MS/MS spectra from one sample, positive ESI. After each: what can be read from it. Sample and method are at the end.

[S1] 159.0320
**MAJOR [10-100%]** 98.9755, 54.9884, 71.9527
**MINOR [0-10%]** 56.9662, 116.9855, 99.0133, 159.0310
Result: Reads as inorganic or metal-containing ion. Retention time: 400 s.

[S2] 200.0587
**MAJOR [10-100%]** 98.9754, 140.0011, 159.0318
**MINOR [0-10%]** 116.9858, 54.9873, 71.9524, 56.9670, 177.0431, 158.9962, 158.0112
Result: Likely calcium adduct ion: CaC7H14NO3+. Retention time: 401 s.

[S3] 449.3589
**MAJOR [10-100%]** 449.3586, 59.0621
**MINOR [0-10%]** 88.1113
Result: Composition C26H50NaO4+; not identified further. Another ion of the same compound would help confirm this. Retention time: 415 s.

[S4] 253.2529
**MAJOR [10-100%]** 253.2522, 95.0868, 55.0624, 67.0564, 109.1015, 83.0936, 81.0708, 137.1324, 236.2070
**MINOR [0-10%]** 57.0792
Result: Composition C17H33O+; not identified further. A better scan would help confirm this. Retention time: 193 s.

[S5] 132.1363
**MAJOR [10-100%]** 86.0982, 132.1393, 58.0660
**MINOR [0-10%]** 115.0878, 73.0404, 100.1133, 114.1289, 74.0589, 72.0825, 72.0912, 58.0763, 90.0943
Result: Likely formula C7H17NO ([M+H]+, ion C7H18NO+). Some main peaks are unassigned, so the spectrum may be mixed. Retention time: 465 s.

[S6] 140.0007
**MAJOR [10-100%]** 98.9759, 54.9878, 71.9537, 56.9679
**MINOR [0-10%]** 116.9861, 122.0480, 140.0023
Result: Reads as inorganic or metal-containing ion. Retention time: 157 s.

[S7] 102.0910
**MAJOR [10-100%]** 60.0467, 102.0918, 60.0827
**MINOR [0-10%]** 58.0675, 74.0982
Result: Best ion formula, uncertain: C5H12NO+. Retention time: 237 s.

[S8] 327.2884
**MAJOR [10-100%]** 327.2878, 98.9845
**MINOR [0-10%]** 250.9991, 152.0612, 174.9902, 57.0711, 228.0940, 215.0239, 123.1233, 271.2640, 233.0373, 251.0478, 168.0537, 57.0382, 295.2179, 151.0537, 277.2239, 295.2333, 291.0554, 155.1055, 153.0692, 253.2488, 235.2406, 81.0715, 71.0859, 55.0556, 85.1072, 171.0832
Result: Low-mass fragments fit 71.0859 C5H11+, 57.0711 C4H9+. Retention time: 376 s.

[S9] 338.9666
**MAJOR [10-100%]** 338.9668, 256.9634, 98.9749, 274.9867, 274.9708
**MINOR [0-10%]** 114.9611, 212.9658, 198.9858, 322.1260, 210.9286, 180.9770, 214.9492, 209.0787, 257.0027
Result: Reads as inorganic or metal-containing ion. Retention time: 93 s.

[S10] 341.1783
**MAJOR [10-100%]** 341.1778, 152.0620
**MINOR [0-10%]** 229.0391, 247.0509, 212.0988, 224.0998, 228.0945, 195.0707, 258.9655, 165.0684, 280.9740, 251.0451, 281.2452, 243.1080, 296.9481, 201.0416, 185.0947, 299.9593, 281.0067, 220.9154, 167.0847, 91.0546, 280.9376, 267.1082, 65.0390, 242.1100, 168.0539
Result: Low-mass fragments fit 91.0546 C7H7+, 65.0390 C5H5+. Retention time: 34 s.

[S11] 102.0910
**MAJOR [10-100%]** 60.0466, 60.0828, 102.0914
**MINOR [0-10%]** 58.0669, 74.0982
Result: Best ion formula, uncertain: C5H12NO+. Retention time: 392 s.

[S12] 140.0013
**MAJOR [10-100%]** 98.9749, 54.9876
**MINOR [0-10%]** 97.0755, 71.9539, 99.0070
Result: Reads as inorganic or metal-containing ion. Retention time: 91 s.

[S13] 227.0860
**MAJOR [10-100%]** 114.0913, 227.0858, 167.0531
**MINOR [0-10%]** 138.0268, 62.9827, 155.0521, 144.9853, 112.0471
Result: Tentative formulas, best first: C10H15N2O2S+ (64% of fragment height). Retention time: 26 s.

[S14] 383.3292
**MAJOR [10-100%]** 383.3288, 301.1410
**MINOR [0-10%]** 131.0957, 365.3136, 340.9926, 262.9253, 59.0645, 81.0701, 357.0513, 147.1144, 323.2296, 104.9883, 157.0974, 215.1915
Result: Best ion formula, uncertain: C27H43O+. The call may need more than this one scan. Retention time: 408 s.

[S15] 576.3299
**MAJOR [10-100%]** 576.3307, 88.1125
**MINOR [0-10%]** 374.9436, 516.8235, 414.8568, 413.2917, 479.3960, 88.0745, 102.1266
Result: Low-mass fragments fit 88.1125 C5H14N+. Tentative formulas, best first: C35H46NO6+ (58% of fragment height). Retention time: 88 s.

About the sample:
Study design: Pregnant sheep were exposed to three doses of bisphenol A (BPA) during gestation, and plasma lipid profiles were compared with untreated controls. The aim is to test whether gestational BPA exposure alters circulating free fatty acids and causes dyslipidemia.
Material: lipid standards
Run type: standard
Data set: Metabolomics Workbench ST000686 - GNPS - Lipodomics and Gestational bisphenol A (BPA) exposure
